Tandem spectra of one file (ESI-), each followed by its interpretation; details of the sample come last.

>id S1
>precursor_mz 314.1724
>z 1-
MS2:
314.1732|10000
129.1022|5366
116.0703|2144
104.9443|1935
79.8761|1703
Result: Best ion formula, uncertain: C14H24N3O5-. A better scan would help confirm this. Retention time: 1.3 min. CE 57.
Fragment ions: m/z 314.1732 C14H24N3O5- (precursor); m/z 129.1022 C6H13N2O-; m/z 116.0703 C5H10NO2-

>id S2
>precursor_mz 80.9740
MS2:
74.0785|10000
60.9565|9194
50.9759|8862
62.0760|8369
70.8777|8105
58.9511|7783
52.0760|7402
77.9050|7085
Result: Likely inorganic or metal-containing ion. Retention time: 2.2 min. CE 57.

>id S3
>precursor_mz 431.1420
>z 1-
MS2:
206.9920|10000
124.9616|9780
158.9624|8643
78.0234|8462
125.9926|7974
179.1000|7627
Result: Composition C16H23N4O10-; not identified further. This ion alone may not settle the call. Retention time: 2.6 min. CE 57.

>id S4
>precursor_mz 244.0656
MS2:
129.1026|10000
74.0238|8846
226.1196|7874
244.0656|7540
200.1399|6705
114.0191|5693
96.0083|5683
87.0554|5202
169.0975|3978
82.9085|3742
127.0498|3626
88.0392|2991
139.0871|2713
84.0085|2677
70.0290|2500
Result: Composition C9H11N2O6-; not identified further. What was isolated is the M+1 isotope of that ion. The spectrum may be mixed. Retention time: 2.6 min. CE 57.

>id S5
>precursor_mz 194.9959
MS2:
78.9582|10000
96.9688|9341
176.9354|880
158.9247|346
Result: Likely inorganic or metal-containing ion. The spectrum may be mixed. Retention time: 2.9 min. CE 57.

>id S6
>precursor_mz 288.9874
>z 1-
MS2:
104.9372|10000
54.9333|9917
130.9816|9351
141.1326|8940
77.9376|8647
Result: Likely inorganic or metal-containing ion. Retention time: 3.1 min. CE 57.

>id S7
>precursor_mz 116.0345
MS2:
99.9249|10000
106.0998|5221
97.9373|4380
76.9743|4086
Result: Best ion formula, uncertain: C4H6NO3-. The spectrum may be mixed. Retention time: 3.2 min. CE 57.

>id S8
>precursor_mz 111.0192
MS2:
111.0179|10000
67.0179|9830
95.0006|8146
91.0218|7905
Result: Best ion formula, uncertain: C4H3N2O2-. The spectrum may be mixed. Retention time: 3.2 min. CE 57.

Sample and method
Mass spectrometer: Thermo Q Exactive HF hybrid Orbitrap
Sample metadata: run type: medium control; dose: 20 µM; medium: Brain Heart Infusion; material: bacterial growth medium; treatment: Palonosetronhydrochloride; chromatography: HILIC; ACQUITY UPLC BEH Amide (150 x 2.1mm,1.7um)
Dataset: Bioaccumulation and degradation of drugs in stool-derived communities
